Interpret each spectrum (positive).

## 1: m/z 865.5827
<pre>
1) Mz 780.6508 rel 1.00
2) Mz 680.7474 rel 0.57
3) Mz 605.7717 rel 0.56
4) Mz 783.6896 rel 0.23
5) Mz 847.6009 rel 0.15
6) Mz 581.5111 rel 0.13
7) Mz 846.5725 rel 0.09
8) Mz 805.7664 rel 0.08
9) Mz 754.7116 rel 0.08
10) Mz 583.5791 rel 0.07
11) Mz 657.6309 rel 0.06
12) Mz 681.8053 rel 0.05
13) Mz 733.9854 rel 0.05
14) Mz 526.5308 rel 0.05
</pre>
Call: Ion formula probably C45H86O13P+. This ion alone may not settle the call. Some main peaks are unassigned, so the spectrum may be mixed. It comes off at 18.8 min.

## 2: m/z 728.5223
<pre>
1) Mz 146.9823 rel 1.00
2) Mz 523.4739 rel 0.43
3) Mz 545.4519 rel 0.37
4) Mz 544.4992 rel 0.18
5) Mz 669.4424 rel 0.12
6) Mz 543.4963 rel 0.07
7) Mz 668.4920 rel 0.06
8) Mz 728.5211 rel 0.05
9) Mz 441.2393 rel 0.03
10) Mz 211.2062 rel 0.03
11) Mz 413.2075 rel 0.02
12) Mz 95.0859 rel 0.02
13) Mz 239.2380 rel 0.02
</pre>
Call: Ion C38H76NNaO8P+, likely [M+Na]+ of C38H76NO8P; structure open. Likely class: Glycerophospholipids. It comes off at 18.5 min.
Annotated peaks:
146.9823 = C2H5NaO4P+
523.4739 = C33H63O4+
728.5211 = C38H76NNaO8P+ precursor

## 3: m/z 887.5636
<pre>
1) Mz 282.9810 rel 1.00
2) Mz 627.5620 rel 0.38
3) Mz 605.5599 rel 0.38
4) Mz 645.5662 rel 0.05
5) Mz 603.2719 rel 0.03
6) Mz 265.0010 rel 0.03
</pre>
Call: Ion formula probably C45H85NaO13P+. A better scan would help confirm this. It comes off at 18.9 min.

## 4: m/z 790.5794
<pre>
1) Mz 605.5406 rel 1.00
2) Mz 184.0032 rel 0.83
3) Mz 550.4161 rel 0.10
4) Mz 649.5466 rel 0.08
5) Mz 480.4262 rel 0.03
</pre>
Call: Ion formula probably C46H81NO7P+. Likely class: Glycerophospholipids. A better scan would help confirm this. It comes off at 19.3 min.
Annotated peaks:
550.4161 = C33H59O4P+•
605.5406 = C38H71NO4+•

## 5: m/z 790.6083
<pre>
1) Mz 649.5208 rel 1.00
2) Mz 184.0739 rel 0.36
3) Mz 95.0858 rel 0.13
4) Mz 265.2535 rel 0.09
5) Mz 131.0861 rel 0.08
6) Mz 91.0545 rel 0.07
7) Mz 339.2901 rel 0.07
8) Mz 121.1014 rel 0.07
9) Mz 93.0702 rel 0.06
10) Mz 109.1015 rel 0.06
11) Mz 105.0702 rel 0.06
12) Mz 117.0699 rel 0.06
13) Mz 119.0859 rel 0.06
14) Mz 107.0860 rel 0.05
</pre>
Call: Fragments with one fitting formula: 131.0861 C10H11+, 121.1014 C9H13+, 119.0859 C9H11+, 117.0699 C9H9+, 109.1015 C8H13+, 107.0860 C8H11+, 105.0702 C8H9+, 95.0858 C7H11+, 93.0702 C7H9+, 91.0545 C7H7+. It comes off at 18.9 min.

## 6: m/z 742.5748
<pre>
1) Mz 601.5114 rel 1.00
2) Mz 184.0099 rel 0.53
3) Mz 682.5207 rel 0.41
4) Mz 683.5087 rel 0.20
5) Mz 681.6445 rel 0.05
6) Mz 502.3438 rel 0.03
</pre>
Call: Ion formula probably C42H81NO7P+. It comes off at 20.1 min.
Annotated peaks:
682.5207 = C39H73NO6P+

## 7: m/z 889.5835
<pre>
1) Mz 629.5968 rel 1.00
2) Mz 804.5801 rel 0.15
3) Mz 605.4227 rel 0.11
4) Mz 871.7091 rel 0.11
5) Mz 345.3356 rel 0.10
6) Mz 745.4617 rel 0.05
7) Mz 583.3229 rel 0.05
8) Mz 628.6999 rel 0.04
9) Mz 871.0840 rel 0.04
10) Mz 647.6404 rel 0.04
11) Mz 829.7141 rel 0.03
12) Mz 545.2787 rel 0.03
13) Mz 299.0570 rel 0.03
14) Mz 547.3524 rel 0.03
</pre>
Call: Ion formula probably C47H86O13P+. A better scan would help confirm this. It comes off at 18.0 min.

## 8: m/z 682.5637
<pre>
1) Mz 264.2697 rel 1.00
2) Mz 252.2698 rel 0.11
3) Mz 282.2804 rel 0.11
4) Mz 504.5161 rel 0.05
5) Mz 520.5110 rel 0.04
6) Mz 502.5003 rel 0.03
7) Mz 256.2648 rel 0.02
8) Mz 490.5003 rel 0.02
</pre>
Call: Probably HexCer 34:1;O2, C40H77NO8, as [M+H-H2O]+. It comes off at 19.2 min.
Annotated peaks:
252.2698 = C17H34N+
264.2697 = C18H34N+
282.2804 = C18H36NO+
504.5161 = C34H66NO+

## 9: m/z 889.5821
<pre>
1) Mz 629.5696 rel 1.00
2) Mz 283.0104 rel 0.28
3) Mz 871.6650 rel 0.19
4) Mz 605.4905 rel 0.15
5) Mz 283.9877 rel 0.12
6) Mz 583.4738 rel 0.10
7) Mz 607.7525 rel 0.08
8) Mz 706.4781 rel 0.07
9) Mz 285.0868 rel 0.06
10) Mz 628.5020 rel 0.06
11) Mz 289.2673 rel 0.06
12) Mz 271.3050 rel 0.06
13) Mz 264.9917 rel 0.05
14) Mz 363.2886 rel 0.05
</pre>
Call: Tentatively the lipid PI 38:3 (C47H85O13P, [M+H]+). A better scan would help confirm this. It comes off at 18.6 min.
Annotated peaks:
264.9917 = C11H6O6P+
283.0104 = C11H7O9+
629.5696 = C45H73O+

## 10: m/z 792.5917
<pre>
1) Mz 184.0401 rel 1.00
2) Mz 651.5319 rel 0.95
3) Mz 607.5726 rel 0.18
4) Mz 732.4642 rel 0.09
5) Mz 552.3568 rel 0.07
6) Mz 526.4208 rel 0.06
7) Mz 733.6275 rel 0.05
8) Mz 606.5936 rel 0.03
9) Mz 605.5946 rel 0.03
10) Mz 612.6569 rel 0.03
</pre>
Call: Ion formula probably C46H83NO7P+. It comes off at 20.0 min.
Annotated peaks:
184.0401 = C11H6NO2+
607.5726 = C42H73NO+•

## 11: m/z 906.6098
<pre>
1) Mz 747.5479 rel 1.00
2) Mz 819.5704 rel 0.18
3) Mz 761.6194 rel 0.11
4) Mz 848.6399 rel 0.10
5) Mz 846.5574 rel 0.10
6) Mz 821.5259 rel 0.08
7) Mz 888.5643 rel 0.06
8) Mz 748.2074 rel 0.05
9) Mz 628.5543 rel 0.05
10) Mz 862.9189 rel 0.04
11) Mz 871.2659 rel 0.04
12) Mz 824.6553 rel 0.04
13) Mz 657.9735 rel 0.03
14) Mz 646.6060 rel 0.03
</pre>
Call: Ion formula probably C47H89NO13P+. A better scan would help confirm this. It comes off at 18.2 min.

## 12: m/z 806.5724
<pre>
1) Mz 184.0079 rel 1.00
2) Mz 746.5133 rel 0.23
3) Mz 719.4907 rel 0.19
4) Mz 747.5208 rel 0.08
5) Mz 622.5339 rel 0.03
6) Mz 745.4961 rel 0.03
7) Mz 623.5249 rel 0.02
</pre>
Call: Ion formula probably C46H81NO8P+. A better scan would help confirm this. It comes off at 18.2 min.
Annotated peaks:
719.4907 = C41H70NO7P+•
746.5133 = C43H73NO7P+

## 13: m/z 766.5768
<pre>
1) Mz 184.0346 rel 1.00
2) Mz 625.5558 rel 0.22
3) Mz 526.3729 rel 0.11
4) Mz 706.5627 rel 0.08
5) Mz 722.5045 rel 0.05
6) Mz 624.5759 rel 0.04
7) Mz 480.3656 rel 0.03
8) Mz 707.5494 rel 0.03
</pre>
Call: Ion formula probably C44H81NO7P+. A better scan would help confirm this. Some main peaks are unassigned, so the spectrum may be mixed. It comes off at 19.8 min.

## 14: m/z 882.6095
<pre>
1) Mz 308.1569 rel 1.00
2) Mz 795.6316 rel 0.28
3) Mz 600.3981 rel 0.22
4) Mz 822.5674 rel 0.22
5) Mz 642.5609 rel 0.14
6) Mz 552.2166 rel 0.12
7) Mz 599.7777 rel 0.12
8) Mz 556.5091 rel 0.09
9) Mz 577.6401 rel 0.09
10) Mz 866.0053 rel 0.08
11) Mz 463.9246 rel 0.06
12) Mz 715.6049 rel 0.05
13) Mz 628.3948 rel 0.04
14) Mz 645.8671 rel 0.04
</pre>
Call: Ion formula probably C45H89NO13P+. This ion alone may not settle the call. It comes off at 18.8 min.
Annotated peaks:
642.5609 = C38H77NO4P+
715.6049 = C42H84O6P+

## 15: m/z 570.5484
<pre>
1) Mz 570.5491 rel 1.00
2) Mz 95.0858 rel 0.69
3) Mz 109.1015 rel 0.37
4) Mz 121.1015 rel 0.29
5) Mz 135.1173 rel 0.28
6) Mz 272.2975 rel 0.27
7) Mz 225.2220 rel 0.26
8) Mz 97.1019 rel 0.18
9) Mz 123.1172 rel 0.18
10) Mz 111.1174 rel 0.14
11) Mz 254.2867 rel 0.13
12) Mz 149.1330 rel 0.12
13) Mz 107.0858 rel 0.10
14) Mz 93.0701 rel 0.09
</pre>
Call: Tentative formulas, best first: C35H72NO4+ (score 0.57, explains 82%). If C35H72NO4+: peaks explained: 225.2220 C15H29O+, 149.1330 C11H17+, 135.1173 C10H15+, 123.1172 C9H15+, 121.1015 C9H13+, 111.1174 C8H15+, 109.1015 C8H13+, 107.0858 C8H11+, 97.1019 C7H13+, 95.0858 C7H11+, 93.0701 C7H9+. It comes off at 20.0 min.

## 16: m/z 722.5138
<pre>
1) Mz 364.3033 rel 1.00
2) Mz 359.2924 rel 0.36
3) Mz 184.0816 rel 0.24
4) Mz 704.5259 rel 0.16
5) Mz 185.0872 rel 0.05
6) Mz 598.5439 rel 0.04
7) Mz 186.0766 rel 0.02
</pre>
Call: Ion formula probably C41H73NO7P+. A better scan would help confirm this. It comes off at 19.0 min.

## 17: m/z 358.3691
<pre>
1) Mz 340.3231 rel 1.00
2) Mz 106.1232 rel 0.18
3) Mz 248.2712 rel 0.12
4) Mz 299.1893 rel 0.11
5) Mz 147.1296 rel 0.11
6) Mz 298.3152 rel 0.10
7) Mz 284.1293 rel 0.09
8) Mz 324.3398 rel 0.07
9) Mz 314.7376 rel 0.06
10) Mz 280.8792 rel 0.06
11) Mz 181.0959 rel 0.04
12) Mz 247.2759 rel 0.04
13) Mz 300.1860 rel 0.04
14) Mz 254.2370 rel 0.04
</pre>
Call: Ion formula probably C22H48NO2+. It comes off at 18.0 min.

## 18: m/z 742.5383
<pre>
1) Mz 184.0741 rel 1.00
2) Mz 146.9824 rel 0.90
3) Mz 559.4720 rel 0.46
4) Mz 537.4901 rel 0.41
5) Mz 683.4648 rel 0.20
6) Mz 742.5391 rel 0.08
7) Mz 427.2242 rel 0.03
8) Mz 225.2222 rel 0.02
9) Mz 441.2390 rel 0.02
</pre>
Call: Ion formula probably C39H78NNaO8P+. It comes off at 19.4 min.
Annotated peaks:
146.9824 = C2H5NaO4P+
537.4901 = C34H65O4+
559.4720 = C34H64NaO4+
683.4648 = C36H69NaO8P+
742.5391 = C39H78NNaO8P+ precursor

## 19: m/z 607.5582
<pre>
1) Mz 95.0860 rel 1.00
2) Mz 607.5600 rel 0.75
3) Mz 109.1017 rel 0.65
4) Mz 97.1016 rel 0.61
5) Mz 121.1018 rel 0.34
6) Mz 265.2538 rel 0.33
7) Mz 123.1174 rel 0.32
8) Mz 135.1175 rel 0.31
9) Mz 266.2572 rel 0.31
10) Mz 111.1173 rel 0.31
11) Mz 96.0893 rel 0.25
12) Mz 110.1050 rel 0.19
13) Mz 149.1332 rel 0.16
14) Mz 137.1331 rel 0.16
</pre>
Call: Tentative formulas, best first: C41H71N2O+ (score 0.18, explains 71%). Fragments with one fitting formula: 149.1332 C11H17+, 137.1331 C10H17+, 135.1175 C10H15+, 123.1174 C9H15+, 121.1018 C9H13+, 111.1173 C8H15+, 109.1017 C8H13+, 97.1016 C7H13+, 95.0860 C7H11+. It comes off at 18.9 min.

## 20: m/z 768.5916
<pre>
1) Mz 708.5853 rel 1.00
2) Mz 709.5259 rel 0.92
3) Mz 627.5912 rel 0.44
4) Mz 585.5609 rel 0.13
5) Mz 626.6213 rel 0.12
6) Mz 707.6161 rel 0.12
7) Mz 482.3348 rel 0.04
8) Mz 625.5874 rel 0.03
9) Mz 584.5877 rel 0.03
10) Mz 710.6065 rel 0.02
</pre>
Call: Ion formula probably C44H83NO7P+. A better scan would help confirm this. It comes off at 20.1 min.
Annotated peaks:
585.5609 = C40H73O2+
708.5853 = C43H81O5P+•

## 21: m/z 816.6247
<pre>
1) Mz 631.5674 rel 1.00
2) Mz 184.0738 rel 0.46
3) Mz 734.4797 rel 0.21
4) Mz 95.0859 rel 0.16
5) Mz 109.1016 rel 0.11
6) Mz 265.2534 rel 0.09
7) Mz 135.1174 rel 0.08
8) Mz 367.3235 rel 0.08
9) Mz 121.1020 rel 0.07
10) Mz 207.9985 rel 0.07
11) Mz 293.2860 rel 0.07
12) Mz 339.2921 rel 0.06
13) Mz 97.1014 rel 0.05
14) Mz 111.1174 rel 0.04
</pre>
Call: Fragments with one fitting formula: 135.1174 C10H15+, 121.1020 C9H13+, 109.1016 C8H13+, 97.1014 C7H13+, 95.0859 C7H11+. It comes off at 19.1 min.

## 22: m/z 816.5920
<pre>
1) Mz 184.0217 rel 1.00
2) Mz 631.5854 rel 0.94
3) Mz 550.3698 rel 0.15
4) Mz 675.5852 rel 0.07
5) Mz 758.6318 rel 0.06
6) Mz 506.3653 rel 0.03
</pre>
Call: Ion formula probably C48H83NO7P+. A better scan would help confirm this. It comes off at 19.4 min.

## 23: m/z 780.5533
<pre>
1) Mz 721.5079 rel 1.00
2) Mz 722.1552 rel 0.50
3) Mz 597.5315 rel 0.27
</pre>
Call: Ion formula probably C42H80NNaO8P+. A better scan would help confirm this. It comes off at 19.2 min.

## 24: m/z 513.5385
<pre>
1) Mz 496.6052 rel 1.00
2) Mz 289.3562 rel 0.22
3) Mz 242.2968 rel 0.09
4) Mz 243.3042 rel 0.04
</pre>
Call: Likely inorganic or metal-containing ion. A better scan would help confirm this. It comes off at 20.0 min.

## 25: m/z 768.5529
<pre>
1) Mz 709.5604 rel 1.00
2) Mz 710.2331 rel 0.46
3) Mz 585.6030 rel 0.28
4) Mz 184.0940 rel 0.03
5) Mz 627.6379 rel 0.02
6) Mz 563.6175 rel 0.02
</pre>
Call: Ion formula probably C41H80NNaO8P+. A better scan would help confirm this. It comes off at 19.6 min.

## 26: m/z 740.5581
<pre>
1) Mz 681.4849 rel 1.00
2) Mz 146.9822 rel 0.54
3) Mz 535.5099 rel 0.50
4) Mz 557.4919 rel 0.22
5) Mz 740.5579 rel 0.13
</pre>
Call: Tentatively the lipid PC O-32:1 (C40H80NO7P, [M+Na]+). It comes off at 20.1 min.
Annotated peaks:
146.9822 = C2H5NaO4P+
557.4919 = C35H66NaO3+
681.4849 = C37H71NaO7P+
740.5579 = C40H80NNaO7P+ precursor

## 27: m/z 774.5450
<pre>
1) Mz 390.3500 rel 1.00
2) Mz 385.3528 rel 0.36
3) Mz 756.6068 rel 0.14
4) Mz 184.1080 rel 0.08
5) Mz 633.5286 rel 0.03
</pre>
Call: The ion is C45H77NO7P+. Likely class: Glycerophospholipids. A better scan would help confirm this. It comes off at 20.0 min.

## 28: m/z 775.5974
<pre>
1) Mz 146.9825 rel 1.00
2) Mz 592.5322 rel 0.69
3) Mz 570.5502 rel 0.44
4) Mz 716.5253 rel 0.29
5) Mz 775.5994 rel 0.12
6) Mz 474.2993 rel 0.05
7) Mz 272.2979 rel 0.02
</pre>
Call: Ion formula probably C42H84N2O8P+. A better scan would help confirm this. It comes off at 19.5 min.
Annotated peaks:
474.2993 = C24H45NO6P+
570.5502 = C38H70N2O+•
592.5322 = C37H70NO4+
716.5253 = C39H75NO8P+
775.5994 = C42H84N2O8P+ precursor

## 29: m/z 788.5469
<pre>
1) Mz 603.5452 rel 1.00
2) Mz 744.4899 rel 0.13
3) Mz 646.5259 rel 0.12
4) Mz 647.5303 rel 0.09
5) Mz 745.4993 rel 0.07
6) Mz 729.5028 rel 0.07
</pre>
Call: Ion C42H79NO10P+, likely [M+H]+ of C42H78NO10P; structure open. Likely class: Glycerophospholipids. A better scan would help confirm this. It comes off at 18.1 min.

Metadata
Organism or sample type: Homo sapiens
Acquired on: LTQ Orbitrap Velos
Run details: treatment: viral protein S plasmid; material: cells; strain: HEK293T; time: 48 h
Project: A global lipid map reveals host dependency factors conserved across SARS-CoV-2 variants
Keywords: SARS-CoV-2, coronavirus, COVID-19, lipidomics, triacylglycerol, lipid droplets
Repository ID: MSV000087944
